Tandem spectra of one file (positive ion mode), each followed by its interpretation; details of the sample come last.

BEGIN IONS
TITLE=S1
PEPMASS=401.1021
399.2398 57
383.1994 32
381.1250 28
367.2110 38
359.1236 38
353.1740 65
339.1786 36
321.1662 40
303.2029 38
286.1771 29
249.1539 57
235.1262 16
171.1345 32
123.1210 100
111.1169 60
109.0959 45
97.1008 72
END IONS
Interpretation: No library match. Formula: undetermined. Small ions: 111.1169 C8H15+, 97.1008 C7H13+. tR 3.9 min.

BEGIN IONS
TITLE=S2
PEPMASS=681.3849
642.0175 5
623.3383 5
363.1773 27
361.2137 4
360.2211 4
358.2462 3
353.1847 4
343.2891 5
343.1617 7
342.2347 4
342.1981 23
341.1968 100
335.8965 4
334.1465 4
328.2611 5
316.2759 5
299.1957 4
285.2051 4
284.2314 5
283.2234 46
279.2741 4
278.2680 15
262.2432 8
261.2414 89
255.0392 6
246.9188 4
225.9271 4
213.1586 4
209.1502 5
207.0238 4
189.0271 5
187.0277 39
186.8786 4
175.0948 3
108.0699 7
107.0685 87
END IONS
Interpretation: Ion formula probably C30H65O12S2+. Another ion of the same compound would help confirm this. tR 5.2 min.
Peaks:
  m/z 187.0277 C4H11O6S+
  m/z 261.2414 C15H33O3+
  m/z 361.2137 C25H29O2+

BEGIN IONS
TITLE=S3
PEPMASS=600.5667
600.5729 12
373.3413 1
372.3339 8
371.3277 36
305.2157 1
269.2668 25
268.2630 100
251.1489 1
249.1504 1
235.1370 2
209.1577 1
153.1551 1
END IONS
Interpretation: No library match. Ranked ion formulas (unconfirmed): C40H74NO2+ (62% of fragment height). tR 5.3 min.

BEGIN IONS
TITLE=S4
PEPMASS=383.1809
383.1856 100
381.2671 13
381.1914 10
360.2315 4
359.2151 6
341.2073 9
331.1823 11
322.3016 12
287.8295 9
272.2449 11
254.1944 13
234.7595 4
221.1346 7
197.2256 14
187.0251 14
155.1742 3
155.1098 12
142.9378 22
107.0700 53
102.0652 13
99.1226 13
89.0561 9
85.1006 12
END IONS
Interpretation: Ion formula probably C21H28NaO5+. A better scan would help confirm this. tR 6.3 min.

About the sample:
Sample origin: Homo sapiens
Instrument: maXis
Preparation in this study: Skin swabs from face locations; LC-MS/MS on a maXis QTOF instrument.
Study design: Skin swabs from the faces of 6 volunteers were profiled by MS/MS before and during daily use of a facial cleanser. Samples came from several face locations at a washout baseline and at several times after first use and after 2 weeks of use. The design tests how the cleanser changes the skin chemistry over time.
Material: facial skin swab
Time: day 14, 0 hours after use
Treatment: Colgate facial cleanser
Title: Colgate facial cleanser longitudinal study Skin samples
